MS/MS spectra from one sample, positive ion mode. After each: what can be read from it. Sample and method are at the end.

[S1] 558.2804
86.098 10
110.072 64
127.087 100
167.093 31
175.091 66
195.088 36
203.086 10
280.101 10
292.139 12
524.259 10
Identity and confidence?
Fragments with one fitting formula: 127.087 C6H11N2O+. Retention 3.3 min.

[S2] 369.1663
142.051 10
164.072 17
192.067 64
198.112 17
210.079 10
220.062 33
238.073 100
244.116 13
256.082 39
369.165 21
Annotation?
Likely formula C17H24N2O7 ([M+H]+, ion C17H25N2O7+). Class: Carboxylic acids and derivatives. Estimated probability 0.86. Retention 3.3 min.

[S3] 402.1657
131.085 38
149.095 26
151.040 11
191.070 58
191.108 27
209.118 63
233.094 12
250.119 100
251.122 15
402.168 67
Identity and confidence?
Unassigned. Retention 3.4 min.

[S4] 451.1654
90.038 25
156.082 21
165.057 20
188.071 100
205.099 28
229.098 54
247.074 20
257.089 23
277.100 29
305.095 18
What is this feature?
Fragments with one fitting formula: 156.082 C11H10N+. Formula candidates: C20H27N4O6S+ 0.13. Retention 3.5 min.

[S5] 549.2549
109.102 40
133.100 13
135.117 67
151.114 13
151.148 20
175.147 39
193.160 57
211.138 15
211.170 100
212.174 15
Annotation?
Assigned ions: 211.170 C13H23O2+, 193.160 C13H21O+, 151.148 C11H19+, 135.117 C10H15+, 109.102 C8H13+. Likely formula C25H40O13 ([M+H]+, ion C25H41O13+). Estimated probability 0.81. Retention 3.8 min.

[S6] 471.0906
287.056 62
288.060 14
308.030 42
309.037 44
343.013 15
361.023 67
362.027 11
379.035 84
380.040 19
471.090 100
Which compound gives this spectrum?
Mass differences fit C6H10O5 to 309.037. Fragment formulas: 309.037 C15H10NaO6+, 287.056 C15H11O6+. Composition C21H20NaO11+; not identified further. Retention 4.0 min.

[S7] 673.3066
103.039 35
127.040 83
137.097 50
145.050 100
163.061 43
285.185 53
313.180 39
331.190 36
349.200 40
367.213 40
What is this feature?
Mass differences fit C12H20O10 to 349.200. Assigned ions: 285.185 C19H25O2+, 145.050 C6H9O4+, 127.040 C6H7O3+. Likely formula C32H48O15 ([M+H]+, ion C32H49O15+). Estimated probability 0.81. Retention 4.2 min.

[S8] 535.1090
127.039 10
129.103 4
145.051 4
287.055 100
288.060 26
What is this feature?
Fragments: 287.055 C15H11O6+, 127.039 C6H7O3+. Tentatively UNII-Y21Y84KXUM, O=C(O)CC(=O)OCC1OC(Oc2c(-c3ccc(O)cc3)oc3cc(O)cc(O)c3c2=O)C(O)C(O)C1O or a related isomer (C24H22O14, [M+H]+). Class: Flavonoids. Estimated probability 0.67. Retention 4.2 min.
Candidates for C24H22O14 [M+H]+, with the chance of each: UNII-Y21Y84KXUM, O=C(O)CC(=O)OCC1OC(Oc2c(-c3ccc(O)cc3)oc3cc(O)cc(O)c3c2=O)C(O)C(O)C1O (0.67); not listed (0.33)

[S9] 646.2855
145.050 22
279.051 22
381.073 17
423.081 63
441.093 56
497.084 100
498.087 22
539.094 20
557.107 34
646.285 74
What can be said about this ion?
Unassigned. Retention 4.5 min.

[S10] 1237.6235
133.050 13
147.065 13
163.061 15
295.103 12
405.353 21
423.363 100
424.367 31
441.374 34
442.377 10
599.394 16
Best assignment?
Tentatively CC1OC(OC2C(OC3C(OC4CCC5(C)C(CCC6(C)C5CC=C5C7CC(C)(C)CC(OC8OCC(O)C(O)C8OC8OC(CO)C(O)C(O)C8O)C7(C)CCC56C)C4(C)CO)OC(C(=O)O)C(O)C3O)OC(CO)C(O)C2O)C(O)C(O)C1O or a related isomer (C59H96O27, [M+H]+). Estimated probability 0.52. Retention 4.5 min.
Candidates for C59H96O27 [M+H]+, with the chance of each: CC1OC(OC2C(OC3C(C(=O)O)OC(OC4CCC5(C)C(CCC6(C)C5CCC57OCC8(CCC(C)(C)CC85)C(O)CC67C)C4(C)C)C(OC4OC(CO)C(OC5OC(CO)C(O)C5O)C(O)C4O)C3O)OC(CO)C(O)C2O)C(O)C(O)C1O (0.07); CC1OC(OC2C(OC3C(O)C(C(=O)O)OC(OC4CCC5(C)C(CCC6(C)C5CCC57OCC8(CCC(C)(C)CC85)C(O)CC67C)C4(C)C)C3OC3OC(CO)C(OC4OCC(O)C(O)C4O)C(O)C3O)OC(CO)C(O)C2O)C(O)C(O)C1O (0.06); CC1OC(OC2C(OC3C(OC4CCC5(C)C(CCC6(C)C5CC=C5C7CC(C)(C)CC(OC8OCC(O)C(O)C8OC8OC(CO)C(O)C(O)C8O)C7(C)CCC56C)C4(C)CO)OC(C(=O)O)C(O)C3O)OC(CO)C(O)C2O)C(O)C(O)C1O (0.04); not listed (0.83)

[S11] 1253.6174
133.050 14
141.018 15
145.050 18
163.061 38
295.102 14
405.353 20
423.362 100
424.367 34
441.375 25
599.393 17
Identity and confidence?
Tentatively CC1(C)CC(OC2OCC(O)C(O)C2OC2OC(CO)C(O)C(O)C2O)C2(C)CCC3(C)C(=CCC4C5(C)CCC(OC6OC(C(=O)O)C(O)C(O)C6OC6OC(CO)C(O)C(O)C6OC6OC(CO)C(O)C(O)C6O)C(C)(CO)C5CCC43C)C2C1 or a related isomer (C59H96O28, [M+H]+). Estimated probability 0.51. Retention 4.7 min.

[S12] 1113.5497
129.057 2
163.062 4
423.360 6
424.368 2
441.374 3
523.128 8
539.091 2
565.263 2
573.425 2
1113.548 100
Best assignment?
Tentative composition C53H86NaO23+. Another ion of the same compound would help confirm this. Retention 4.9 min.

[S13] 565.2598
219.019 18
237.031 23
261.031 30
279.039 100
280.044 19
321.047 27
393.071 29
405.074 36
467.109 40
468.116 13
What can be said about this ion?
No confident match or formula. Retention 4.9 min.

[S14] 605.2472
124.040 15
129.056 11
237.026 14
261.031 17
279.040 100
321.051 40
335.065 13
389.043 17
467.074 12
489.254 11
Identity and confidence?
Fragments with one fitting formula: 129.056 C6H9O3+, 124.040 C6H6NO2+. Retention 5.0 min.

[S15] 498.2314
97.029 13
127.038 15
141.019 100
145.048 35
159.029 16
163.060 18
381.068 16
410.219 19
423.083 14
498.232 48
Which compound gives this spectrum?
Unassigned. Retention 5.6 min.

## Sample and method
Source given for the study: food metagenome
Mass spectrometer: maXis
Preparation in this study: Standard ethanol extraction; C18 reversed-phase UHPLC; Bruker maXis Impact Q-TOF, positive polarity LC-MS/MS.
Study design: Global FoodOmics survey of metabolites in many fruits and vegetables, extracted with ethanol. Each run is a different food item, with no experimental treatment groups, plus blanks and a standard mix.
Material: bean
Method: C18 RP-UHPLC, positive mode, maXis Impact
Extract: ethanol
Project: GFOP - Food - Plate12 fruit vegetable
Accession: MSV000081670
